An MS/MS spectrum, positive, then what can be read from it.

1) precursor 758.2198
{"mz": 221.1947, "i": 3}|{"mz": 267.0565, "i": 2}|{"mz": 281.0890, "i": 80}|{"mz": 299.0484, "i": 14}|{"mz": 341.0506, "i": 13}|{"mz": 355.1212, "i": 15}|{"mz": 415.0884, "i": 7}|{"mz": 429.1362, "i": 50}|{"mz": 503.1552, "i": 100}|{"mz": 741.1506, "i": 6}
Reads as siloxane background ion. A better scan would help confirm this. Estimated probability 0.93. It comes off at 1373 s.

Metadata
Acquired on: LTQ Velos ETD
Run type: pooled QC
Method: LC-MS/MS lipidomics positive mode
Data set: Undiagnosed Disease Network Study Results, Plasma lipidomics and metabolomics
